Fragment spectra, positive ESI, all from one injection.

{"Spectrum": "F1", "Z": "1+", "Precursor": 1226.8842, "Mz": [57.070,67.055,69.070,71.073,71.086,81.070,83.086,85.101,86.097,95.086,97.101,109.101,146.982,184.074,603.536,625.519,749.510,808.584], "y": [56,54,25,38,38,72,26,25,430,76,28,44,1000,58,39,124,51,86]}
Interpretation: By mass alone: 95.086 C7H11+, 86.097 C5H12N+, 81.070 C6H9+, 67.055 C5H7+, 57.070 C4H9+. Retention time: 6.8 min.

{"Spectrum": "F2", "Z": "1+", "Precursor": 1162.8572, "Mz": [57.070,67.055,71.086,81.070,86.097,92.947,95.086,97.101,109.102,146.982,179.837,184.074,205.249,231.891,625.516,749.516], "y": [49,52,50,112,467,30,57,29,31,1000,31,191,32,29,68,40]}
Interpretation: By mass alone: 95.086 C7H11+, 86.097 C5H12N+, 81.070 C6H9+, 71.086 C5H11+, 67.055 C5H7+. Retention time: 7.5 min.

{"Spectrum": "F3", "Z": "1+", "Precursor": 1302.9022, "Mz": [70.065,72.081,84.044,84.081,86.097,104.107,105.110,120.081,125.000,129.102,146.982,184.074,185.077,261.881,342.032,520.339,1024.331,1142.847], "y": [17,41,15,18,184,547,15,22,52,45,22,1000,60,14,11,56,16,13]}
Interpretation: By mass alone: 104.107 C5H14NO+, 86.097 C5H12N+. Retention time: 6.1 min.

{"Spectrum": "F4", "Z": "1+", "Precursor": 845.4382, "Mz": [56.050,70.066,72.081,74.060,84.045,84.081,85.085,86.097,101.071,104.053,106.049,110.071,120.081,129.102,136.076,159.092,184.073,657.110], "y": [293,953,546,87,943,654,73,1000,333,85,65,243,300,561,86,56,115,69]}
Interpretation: By mass alone: 159.092 C10H11N2+, 136.076 C8H10NO+, 129.102 C6H13N2O+, 120.081 C8H10N+, 110.071 C5H8N3+, 106.049 C3H8NO3+, 101.071 C4H9N2O+, 86.097 C5H12N+, 84.081 C5H10N+, 84.045 C4H6NO+, 74.060 C3H8NO+, 72.081 C4H10N+, 70.066 C4H8N+, 56.050 C3H6N+. Retention time: 5.7 min.

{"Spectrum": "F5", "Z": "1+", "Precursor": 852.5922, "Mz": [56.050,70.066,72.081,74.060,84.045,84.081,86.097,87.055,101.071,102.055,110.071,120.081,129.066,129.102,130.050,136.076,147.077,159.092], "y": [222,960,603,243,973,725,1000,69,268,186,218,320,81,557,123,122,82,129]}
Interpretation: By mass alone: 159.092 C10H11N2+, 147.077 C5H11N2O3+, 136.076 C8H10NO+, 130.050 C5H8NO3+, 129.102 C6H13N2O+, 129.066 C5H9N2O2+, 120.081 C8H10N+, 110.071 C5H8N3+, 102.055 C4H8NO2+, 101.071 C4H9N2O+, 87.055 C3H7N2O+, 86.097 C5H12N+, 84.081 C5H10N+, 84.045 C4H6NO+, 74.060 C3H8NO+, 72.081 C4H10N+, 70.066 C4H8N+, 56.050 C3H6N+. Retention time: 5.4 min.

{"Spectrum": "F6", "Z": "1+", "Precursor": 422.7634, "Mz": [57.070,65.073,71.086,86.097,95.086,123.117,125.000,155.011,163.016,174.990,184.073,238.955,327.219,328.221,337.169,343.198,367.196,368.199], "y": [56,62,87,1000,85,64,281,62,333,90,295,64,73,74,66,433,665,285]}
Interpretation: By mass alone: 123.117 C9H15+, 95.086 C7H11+, 86.097 C5H12N+, 71.086 C5H11+, 57.070 C4H9+. Retention time: 7.4 min.

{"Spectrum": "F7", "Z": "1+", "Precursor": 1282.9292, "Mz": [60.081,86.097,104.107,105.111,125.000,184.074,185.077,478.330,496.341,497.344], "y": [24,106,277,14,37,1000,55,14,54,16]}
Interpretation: By mass alone: 104.107 C5H14NO+, 86.097 C5H12N+. Retention time: 6.3 min.

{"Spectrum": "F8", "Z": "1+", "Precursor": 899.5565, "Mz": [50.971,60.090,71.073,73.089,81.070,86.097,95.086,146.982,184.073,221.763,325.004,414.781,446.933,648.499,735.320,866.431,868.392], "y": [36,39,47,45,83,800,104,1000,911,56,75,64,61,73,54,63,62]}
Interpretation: By mass alone: 95.086 C7H11+, 86.097 C5H12N+, 81.070 C6H9+. Retention time: 8.0 min.

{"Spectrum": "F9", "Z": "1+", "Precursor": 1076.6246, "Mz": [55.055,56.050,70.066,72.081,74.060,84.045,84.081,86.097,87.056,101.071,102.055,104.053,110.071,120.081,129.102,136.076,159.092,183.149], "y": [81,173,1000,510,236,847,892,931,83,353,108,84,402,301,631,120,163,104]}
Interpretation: By mass alone: 159.092 C10H11N2+, 136.076 C8H10NO+, 129.102 C6H13N2O+, 120.081 C8H10N+, 110.071 C5H8N3+, 102.055 C4H8NO2+, 101.071 C4H9N2O+, 87.056 C3H7N2O+, 86.097 C5H12N+, 84.081 C5H10N+, 84.045 C4H6NO+, 74.060 C3H8NO+, 72.081 C4H10N+, 70.066 C4H8N+, 56.050 C3H6N+, 55.055 C4H7+. Retention time: 5.4 min.
